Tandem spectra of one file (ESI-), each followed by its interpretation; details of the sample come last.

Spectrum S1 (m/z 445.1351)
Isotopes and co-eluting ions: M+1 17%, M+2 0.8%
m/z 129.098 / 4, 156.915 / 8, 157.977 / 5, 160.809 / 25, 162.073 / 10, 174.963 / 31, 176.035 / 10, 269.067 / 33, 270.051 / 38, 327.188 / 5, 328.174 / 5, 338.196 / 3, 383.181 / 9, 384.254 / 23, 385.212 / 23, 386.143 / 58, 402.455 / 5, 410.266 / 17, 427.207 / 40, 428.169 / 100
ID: Tentative composition C19H25O12-. This scan alone may not settle the call. Some main peaks are unassigned, so the spectrum may be mixed. Observed at 35.1 min. Energy setting: 35.

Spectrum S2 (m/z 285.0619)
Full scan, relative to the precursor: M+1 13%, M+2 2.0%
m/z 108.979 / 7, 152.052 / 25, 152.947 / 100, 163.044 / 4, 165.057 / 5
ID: Ranked ion formulas (unconfirmed): C13H17O3S2- (score 0.70, explains 74%). Top candidate: [M-H]- of C13H18O3S2. If C13H17O3S2-: peaks explained: 163.044 C6H11O3S-, 108.979 C2H5OS2-. Observed at 35.0 min. Energy setting: 35.

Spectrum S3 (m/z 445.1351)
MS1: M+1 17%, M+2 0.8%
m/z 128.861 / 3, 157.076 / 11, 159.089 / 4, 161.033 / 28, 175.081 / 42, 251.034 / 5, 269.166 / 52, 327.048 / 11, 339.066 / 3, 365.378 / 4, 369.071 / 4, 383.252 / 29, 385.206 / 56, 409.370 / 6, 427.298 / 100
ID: Tentative composition C19H25O12-. This scan alone may not settle the call. Some main peaks are unassigned, so the spectrum may be mixed. Observed at 35.1 min. Energy setting: 35.

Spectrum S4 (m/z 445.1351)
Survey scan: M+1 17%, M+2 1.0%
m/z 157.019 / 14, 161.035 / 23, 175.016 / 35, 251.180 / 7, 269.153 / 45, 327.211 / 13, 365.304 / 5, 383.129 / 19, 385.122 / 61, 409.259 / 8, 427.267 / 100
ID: Tentative composition C19H25O12-. This scan alone may not settle the call. Some main peaks are unassigned, so the spectrum may be mixed. Observed at 35.1 min. Energy setting: 35.

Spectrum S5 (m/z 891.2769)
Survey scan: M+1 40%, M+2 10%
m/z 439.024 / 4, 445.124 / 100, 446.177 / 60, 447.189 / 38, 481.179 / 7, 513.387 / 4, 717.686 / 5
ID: Tentative composition C38H51O24-. (p = 0.61). Observed at 34.9 min. Energy setting: 35.
Assigned peaks: 481.179 C16H33O16-; 445.124 C33H17O2-

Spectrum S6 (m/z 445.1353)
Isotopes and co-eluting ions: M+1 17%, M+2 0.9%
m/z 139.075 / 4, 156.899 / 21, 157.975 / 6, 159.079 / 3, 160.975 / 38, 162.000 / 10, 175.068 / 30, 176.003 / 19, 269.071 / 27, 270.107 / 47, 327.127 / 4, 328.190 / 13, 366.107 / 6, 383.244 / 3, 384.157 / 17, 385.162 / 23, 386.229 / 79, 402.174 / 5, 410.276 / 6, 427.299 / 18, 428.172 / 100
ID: Tentative composition C19H25O12-. This scan alone may not settle the call. Some main peaks are unassigned, so the spectrum may be mixed. Observed at 35.1 min. Energy setting: 35.

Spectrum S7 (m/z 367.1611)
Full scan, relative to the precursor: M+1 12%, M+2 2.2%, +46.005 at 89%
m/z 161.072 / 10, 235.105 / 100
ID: Ranked ion formulas (unconfirmed): C16H23N4O6- (score 0.18, explains 87%). Observed at 34.9 min. Energy setting: 35.

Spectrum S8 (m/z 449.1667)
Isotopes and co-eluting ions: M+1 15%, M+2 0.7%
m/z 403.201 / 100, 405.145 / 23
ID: Tentative composition C19H29O12-. This scan alone may not settle the call. Some main peaks are unassigned, so the spectrum may be mixed. Observed at 35.2 min. Energy setting: 35.

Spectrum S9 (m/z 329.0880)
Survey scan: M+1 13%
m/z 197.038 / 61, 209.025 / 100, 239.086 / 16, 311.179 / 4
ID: Tentative composition C14H17O9-. This scan alone may not settle the call. (p = 0.75). Observed at 35.3 min. Energy setting: 35.

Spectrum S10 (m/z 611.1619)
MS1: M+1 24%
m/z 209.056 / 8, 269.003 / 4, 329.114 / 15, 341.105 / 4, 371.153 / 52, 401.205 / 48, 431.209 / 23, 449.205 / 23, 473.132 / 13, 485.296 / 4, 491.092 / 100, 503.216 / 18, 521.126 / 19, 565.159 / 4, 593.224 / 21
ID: Composition C27H31O16-; not identified further. This scan alone may not settle the call. Some main peaks are unassigned, so the spectrum may be mixed. Observed at 34.9 min. Energy setting: 35.

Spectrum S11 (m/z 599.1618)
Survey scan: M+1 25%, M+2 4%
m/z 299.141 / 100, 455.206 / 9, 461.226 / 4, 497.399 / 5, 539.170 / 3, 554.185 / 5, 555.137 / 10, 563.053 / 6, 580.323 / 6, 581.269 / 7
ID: Tentative composition C26H31O16-. This scan alone may not settle the call. Some main peaks are unassigned, so the spectrum may be mixed. Observed at 35.5 min. Energy setting: 35.

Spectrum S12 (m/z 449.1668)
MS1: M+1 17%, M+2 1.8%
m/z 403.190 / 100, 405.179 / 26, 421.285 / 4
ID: Tentative composition C19H29O12-. This scan alone may not settle the call. Some main peaks are unassigned, so the spectrum may be mixed. Observed at 35.1 min. Energy setting: 35.

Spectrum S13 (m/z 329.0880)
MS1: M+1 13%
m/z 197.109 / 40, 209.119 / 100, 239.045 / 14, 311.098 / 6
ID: Tentative composition C14H17O9-. This scan alone may not settle the call. (p = 0.75). Observed at 35.4 min. Energy setting: 35.

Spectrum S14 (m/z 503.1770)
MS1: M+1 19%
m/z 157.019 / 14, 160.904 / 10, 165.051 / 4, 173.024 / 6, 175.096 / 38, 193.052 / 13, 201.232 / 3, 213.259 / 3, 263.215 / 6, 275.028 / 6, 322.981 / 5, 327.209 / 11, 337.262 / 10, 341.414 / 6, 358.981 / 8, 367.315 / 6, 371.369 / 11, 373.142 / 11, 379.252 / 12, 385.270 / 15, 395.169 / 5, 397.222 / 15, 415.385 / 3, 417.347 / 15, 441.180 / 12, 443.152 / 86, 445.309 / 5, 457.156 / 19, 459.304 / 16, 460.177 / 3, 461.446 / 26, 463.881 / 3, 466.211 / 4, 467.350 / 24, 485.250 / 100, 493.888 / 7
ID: Tentative composition C22H31O13-. This scan alone may not settle the call. Some main peaks are unassigned, so the spectrum may be mixed. Observed at 35.3 min. Energy setting: 35.

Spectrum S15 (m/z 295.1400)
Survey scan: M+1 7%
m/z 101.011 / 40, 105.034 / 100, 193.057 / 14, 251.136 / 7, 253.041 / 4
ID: Ranked ion formulas (unconfirmed): C13H19N4O4- (score 0.10, explains 44%). Observed at 35.4 min. Energy setting: 35.

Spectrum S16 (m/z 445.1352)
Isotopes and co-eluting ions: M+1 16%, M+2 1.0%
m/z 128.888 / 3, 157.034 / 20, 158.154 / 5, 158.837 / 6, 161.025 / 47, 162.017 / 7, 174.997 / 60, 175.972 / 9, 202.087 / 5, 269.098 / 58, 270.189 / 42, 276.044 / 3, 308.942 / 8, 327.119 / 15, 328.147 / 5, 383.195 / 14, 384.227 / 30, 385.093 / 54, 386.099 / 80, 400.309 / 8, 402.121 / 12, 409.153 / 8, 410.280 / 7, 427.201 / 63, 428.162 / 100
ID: Tentative composition C19H25O12-. This scan alone may not settle the call. Some main peaks are unassigned, so the spectrum may be mixed. Observed at 35.2 min. Energy setting: 35.

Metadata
Listed for the study as a whole: Petroselinum crispum, blank sample
MS platform: LTQ-FT (Thermo Fisher Scientific)
Sample: cultivar: Paramount; tissue: shoot; organism: Petroselinum crispum; treatment: greenhouse grown, 15N labeled
Dataset: LC-MS analysis of parsley
